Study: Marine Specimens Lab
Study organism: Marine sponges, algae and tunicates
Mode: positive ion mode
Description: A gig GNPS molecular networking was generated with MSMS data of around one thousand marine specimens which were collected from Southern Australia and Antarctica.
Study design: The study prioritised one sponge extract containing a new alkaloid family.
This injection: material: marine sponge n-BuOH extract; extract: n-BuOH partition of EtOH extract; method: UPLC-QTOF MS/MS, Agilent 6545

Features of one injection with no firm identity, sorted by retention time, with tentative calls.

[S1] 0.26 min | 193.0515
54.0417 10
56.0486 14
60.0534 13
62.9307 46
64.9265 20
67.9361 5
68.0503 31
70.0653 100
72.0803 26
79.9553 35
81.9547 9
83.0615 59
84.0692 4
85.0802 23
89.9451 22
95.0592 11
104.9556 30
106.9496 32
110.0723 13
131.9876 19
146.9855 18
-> Small ions: 83.0615 C4H7N2+.

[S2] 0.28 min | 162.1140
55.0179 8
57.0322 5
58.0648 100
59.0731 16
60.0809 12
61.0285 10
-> Small ions: 61.0285 C2H5O2+, 60.0809 C3H10N+, 58.0648 C3H8N+.

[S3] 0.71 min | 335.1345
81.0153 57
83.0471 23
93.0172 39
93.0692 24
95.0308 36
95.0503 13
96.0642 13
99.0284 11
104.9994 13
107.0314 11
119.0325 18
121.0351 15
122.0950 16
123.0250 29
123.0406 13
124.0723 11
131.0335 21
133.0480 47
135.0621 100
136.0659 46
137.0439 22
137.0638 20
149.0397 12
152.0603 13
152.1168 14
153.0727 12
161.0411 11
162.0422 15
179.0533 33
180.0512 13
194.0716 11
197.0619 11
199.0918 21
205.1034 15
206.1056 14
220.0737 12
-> Small ions: 95.0503 C6H7O+.

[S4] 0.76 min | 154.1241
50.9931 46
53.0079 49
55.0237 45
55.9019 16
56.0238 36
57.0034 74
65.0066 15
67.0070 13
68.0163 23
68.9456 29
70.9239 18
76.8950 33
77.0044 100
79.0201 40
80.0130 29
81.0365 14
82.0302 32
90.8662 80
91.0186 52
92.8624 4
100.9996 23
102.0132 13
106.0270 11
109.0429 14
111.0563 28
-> No confident match or formula.

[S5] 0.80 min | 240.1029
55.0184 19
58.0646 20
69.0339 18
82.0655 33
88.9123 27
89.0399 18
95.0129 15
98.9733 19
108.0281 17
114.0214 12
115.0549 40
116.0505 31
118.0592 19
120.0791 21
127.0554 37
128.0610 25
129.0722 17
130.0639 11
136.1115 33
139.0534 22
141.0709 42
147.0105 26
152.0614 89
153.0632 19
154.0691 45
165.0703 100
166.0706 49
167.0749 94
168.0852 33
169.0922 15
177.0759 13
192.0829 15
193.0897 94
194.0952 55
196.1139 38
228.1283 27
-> Mass differences fit CO2 to 196.1139, C2H5NO2 to 165.0703. Tentative composition C15H14NO2+. A better scan would help confirm this. Estimated probability 0.73.

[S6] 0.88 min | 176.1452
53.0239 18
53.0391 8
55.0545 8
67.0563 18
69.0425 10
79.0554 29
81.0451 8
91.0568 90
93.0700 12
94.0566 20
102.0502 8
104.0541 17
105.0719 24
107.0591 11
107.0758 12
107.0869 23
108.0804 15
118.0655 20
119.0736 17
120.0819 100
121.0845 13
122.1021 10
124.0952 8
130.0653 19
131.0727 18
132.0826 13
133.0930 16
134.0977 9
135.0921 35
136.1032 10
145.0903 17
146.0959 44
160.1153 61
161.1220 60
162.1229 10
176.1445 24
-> Mass differences fit C4H8 to 120.0819. Small ions: 118.0655 C8H8N+, 93.0700 C7H9+, 79.0554 C6H7+, 55.0545 C4H7+, 53.0391 C4H5+.

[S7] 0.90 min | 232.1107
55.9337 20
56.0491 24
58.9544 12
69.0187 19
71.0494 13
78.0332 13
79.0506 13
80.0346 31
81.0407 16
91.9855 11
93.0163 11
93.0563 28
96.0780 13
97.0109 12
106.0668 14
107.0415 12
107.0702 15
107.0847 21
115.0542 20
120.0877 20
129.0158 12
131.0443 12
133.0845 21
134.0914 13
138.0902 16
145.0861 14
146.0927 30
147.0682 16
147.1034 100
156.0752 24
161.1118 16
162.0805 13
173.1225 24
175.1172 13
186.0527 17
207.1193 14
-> Composition C15H15NNa+; not identified further. This ion alone may not settle the call. Much of the strong signal is not assigned to this ion.

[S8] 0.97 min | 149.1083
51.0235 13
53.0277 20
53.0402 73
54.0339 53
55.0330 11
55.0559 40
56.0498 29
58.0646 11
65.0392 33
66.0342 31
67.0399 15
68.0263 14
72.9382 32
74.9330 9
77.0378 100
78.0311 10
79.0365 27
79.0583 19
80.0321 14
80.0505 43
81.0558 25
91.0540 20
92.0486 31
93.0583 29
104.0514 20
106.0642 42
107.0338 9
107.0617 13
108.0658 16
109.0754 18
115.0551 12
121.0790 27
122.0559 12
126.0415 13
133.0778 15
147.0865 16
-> Mass differences fit C3H6 to 107.0617, C2H7N to 104.0514. Small ions: 80.0505 C5H6N+, 66.0342 C4H4N+, 65.0392 C5H5+, 56.0498 C3H6N+, 54.0339 C3H4N+.

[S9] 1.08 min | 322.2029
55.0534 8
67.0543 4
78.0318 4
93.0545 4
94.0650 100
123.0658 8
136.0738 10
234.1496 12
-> Small ions: 94.0650 C6H8N+, 55.0534 C4H7+. Tentative formulas, best first: C15H32NO4S+ (69% of fragment height); C18H28NO4+ (73% of fragment height).

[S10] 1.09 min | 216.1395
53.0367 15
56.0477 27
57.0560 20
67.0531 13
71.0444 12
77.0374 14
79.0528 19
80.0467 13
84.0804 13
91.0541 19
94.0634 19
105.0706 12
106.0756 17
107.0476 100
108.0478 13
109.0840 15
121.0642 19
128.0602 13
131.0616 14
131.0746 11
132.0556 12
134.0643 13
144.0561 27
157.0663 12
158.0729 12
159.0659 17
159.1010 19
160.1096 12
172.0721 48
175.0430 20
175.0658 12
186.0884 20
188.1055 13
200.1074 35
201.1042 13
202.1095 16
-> Mass differences fit C3H9N to 157.0663. Small ions: 105.0706 C8H9+, 91.0541 C7H7+, 84.0804 C5H10N+.

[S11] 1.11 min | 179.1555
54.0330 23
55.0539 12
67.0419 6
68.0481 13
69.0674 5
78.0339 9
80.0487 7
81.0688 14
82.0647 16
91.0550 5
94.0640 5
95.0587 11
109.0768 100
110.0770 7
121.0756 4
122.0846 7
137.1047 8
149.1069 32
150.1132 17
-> Tentative composition C11H19N2+. Estimated probability 0.51.

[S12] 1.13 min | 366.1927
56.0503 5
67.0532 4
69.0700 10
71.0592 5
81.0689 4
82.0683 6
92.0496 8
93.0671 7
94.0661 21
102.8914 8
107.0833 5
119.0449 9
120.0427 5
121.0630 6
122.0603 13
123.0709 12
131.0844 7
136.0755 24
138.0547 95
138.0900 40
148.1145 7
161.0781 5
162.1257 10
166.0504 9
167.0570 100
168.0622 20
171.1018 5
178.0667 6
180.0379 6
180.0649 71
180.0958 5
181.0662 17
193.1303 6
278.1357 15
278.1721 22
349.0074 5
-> Small ions: 94.0661 C6H8N+, 92.0496 C6H6N+, 71.0592 C3H7N2+, 69.0700 C5H9+, 56.0503 C3H6N+. Tentative formulas, best first: C16H32NO6S+ (87% of fragment height).

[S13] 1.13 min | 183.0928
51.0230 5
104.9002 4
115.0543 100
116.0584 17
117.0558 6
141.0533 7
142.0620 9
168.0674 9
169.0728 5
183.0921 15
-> Likely Harman, Cc1nccc2c1[nH]c1ccccc12 (C12H10N2, [M+H]+). Class: Harmala alkaloids. A better scan would help confirm this. Estimated probability 0.84.
Structure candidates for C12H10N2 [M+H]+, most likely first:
Harman, Cc1nccc2c1[nH]c1ccccc12 (0.84)
none of these (0.16)

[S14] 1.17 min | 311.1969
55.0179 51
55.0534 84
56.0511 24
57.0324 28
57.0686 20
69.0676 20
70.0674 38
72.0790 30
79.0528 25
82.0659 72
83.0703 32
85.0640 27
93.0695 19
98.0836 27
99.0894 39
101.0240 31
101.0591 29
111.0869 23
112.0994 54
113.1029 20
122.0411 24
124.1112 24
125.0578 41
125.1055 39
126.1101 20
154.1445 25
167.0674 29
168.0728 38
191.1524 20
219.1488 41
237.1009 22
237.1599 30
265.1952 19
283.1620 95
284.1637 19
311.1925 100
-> Small ions: 82.0659 C5H8N+, 57.0686 C4H9+, 57.0324 C3H5O+, 55.0534 C4H7+, 55.0179 C3H3O+.

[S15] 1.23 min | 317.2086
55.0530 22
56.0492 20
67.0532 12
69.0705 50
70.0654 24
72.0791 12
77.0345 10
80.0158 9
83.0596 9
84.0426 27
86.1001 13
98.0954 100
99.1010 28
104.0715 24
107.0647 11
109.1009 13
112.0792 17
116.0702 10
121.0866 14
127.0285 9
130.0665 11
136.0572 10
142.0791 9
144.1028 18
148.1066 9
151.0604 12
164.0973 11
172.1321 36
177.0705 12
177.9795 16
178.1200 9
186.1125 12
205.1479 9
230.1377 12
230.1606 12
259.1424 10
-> Small ions: 104.0715 C4H10NO2+, 98.0954 C6H12N+, 70.0654 C4H8N+, 69.0705 C5H9+, 55.0530 C4H7+.

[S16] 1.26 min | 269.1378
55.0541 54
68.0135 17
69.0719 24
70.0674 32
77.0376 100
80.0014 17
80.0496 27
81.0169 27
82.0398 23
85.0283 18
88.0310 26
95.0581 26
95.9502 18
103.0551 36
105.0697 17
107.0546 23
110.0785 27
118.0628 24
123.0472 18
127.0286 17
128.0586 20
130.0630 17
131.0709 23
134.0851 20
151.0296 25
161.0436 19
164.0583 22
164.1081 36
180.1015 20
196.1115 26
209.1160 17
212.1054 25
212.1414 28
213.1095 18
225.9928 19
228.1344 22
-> Mass differences fit C2H4O2 to 209.1160. Small ions: 105.0697 C8H9+, 103.0551 C8H7+, 85.0283 C4H5O2+, 80.0496 C5H6N+, 55.0541 C4H7+.
